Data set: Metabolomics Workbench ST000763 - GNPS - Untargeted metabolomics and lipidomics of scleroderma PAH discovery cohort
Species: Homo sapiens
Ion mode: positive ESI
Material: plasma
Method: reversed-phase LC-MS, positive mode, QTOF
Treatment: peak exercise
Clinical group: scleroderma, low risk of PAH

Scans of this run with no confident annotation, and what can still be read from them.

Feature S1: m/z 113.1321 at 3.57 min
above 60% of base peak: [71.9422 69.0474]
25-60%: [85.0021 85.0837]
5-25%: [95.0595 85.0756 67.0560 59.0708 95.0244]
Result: Unassigned.

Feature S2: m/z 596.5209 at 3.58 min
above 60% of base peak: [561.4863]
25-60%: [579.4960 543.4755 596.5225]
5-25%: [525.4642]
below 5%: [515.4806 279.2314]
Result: C36H70NO5+; most likely C36H66O5 as [M+NH4]+. No structure assigned. Confidence 0.70.
Assigned peaks: 515.4806: C35H63O2+; 525.4642: C36H61O2+; 543.4755: C36H63O3+; 561.4863: C36H65O4+; 579.4960: C36H67O5+; 596.5225: C36H70NO5+ (precursor)

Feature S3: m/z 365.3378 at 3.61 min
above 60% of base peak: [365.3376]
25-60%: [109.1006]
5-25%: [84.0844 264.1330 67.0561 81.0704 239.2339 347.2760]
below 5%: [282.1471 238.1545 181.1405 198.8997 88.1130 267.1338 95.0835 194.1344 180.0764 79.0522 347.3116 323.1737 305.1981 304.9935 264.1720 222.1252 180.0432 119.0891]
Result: Small ions: 109.1006 C8H13+, 88.1130 C5H14N+, 81.0704 C6H9+.

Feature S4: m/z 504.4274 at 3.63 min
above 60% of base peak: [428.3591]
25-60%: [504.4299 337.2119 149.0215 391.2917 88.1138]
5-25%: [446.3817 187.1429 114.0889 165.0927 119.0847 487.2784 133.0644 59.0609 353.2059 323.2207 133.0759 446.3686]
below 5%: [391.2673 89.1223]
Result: Small ions: 133.0759 C8H9N2+, 59.0609 C2H7N2+.

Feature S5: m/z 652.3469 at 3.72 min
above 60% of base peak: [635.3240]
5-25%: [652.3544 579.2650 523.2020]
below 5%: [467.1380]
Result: Tentative composition C34H56NO7P2+. Confidence 0.57.
Assigned peaks: 523.2020: C26H37O7P2+; 579.2650: C30H45O7P2+; 635.3240: C34H53O7P2+; 652.3544: C34H56NO7P2+ (precursor)

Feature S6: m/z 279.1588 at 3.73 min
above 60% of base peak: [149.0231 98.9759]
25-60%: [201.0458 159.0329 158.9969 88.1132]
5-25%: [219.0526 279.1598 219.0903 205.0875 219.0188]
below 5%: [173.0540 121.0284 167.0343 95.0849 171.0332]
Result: Probably not a sample metabolite as such: calcium adduct ion, CaC10H27N2O4+. Confidence 0.73.

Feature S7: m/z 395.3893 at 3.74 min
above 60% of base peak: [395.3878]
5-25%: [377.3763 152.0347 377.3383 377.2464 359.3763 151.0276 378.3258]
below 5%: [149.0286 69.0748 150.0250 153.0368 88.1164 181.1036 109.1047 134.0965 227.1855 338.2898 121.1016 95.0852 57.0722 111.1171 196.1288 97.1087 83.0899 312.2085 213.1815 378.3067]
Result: Composition C26H51O2+; not identified further. This scan alone may not settle the call.

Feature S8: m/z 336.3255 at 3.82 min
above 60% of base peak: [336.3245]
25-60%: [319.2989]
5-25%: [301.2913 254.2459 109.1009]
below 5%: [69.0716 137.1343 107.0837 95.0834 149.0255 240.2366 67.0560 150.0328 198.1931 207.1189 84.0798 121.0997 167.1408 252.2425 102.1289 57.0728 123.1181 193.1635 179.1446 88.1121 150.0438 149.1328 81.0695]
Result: Composition C22H42NO+; not identified further. This scan alone may not settle the call. Confidence 0.98.
Assigned peaks: 81.0695: C6H9+; 88.1121: C5H14N+; 102.1289: C6H16N+; 109.1009: C8H13+; 149.1328: C11H17+; 301.2913: C22H37+; 319.2989: C22H39O+; 336.3245: C22H42NO+ (precursor)

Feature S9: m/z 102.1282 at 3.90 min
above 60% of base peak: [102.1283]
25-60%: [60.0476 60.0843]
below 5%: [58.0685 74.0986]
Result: Tentative composition C6H16N+.

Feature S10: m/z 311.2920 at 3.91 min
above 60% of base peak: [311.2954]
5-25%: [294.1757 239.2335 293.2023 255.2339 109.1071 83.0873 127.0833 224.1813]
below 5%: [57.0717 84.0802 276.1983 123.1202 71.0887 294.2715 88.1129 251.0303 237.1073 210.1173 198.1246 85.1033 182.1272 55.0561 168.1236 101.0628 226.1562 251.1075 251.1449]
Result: Small ions: 88.1129 C5H14N+, 84.0802 C5H10N+.

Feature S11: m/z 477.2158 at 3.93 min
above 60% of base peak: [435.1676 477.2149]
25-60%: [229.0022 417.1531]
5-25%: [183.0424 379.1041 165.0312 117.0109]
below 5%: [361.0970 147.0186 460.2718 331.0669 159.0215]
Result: Tentative composition C22H39O7P2+. Likely class: Benzene and substituted derivatives. Confidence 0.74.
Assigned peaks: 165.0312: C5H10O4P+; 229.0022: C5H11O6P2+; 361.0970: C15H23O6P2+; 435.1676: C19H33O7P2+; 477.2149: C22H39O7P2+ (precursor)

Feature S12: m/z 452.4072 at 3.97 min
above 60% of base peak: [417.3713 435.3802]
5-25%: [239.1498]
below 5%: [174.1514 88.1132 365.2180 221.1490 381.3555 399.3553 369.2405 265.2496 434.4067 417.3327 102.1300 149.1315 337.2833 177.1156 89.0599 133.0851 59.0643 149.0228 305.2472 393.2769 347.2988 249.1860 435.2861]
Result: Precursor loses NH3 to 435.3802, H2O + NH3 to 417.3713.

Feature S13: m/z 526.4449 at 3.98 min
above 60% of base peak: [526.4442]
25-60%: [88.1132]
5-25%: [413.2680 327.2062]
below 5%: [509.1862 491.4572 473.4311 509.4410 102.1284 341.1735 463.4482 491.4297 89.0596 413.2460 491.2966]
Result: Small ions: 88.1132 C5H14N+. Ranked ion formulas (unconfirmed): C31H60NO5+ (score 0.65, explains 44%).

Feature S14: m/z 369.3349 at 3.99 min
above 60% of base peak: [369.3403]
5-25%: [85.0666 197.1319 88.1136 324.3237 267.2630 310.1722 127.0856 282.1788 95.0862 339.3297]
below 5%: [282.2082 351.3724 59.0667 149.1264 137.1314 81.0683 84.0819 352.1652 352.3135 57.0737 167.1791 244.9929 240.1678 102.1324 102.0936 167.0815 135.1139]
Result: Small ions: 167.1791 C12H23+, 95.0862 C7H11+, 84.0819 C5H10N+.

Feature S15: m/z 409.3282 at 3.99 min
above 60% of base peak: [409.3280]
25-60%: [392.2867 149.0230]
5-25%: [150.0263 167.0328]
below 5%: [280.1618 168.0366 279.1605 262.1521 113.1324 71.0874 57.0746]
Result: Composition C23H46NaO4+; not identified further. Another ion of the same compound would help confirm this.

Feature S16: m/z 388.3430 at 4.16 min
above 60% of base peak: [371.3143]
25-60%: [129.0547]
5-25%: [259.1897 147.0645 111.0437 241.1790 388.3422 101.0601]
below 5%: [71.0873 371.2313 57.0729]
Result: Likely Di(2-ethylhexyl) adipate, CCCCC(CC)COC(=O)CCCCC(=O)OCC(CC)CCCC (C22H42O4, [M+NH4]+). Likely class: Fatty Acyls. Confidence 0.85.
Chance of each structure for C22H42O4 [M+NH4]+: Di(2-ethylhexyl) adipate, CCCCC(CC)COC(=O)CCCCC(=O)OCC(CC)CCCC 85%; Dioctyl adipate, CCCCCCCCOC(=O)CCCCC(=O)OCCCCCCCC 7%; none of these 8%
Assigned peaks: 101.0601: C5H9O2+; 111.0437: C6H7O2+; 129.0547: C6H9O3+; 147.0645: C6H11O4+; 259.1897: C14H27O4+ from *OC(=O)CCCCC(=O)OCC(CC)CCCC; 371.3143: C22H43O4+; 388.3422: C22H46NO4+ (precursor)

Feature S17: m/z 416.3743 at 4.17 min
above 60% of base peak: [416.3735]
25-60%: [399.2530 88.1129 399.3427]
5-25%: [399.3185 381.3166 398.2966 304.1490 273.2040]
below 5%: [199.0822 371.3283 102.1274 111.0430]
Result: Tentative composition C24H50NO4+. This scan alone may not settle the call.

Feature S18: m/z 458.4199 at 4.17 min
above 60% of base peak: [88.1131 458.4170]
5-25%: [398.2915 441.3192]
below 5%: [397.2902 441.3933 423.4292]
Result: Small ions: 88.1131 C5H14N+. Ranked ion formulas (unconfirmed): C27H56NO4+ (score 0.63, explains 36%).

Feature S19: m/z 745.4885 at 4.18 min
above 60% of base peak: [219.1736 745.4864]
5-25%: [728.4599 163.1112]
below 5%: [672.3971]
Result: Tentatively CC(C)(C)c1cc(Cn2c(=O)n(Cc3cc(C(C)(C)C)c(O)c(C(C)(C)C)c3)c(=O)n(Cc3cc(C(C)(C)C)c(O)c(C(C)(C)C)c3)c2=O)ccc1O (C44H61N3O6, [M+NH4]+). Likely class: Benzene and substituted derivatives. Confidence 0.67.
Chance of each structure for C44H61N3O6 [M+NH4]+: CC(C)(C)c1cc(Cn2c(=O)n(Cc3cc(C(C)(C)C)c(O)c(C(C)(C)C)c3)c(=O)n(Cc3cc(C(C)(C)C)c(O)c(C(C)(C)C)c3)c2=O)ccc1O 67%; none of these 33%
Assigned peaks: 163.1112: C11H15O+; 745.4864: C44H65N4O6+ (precursor)
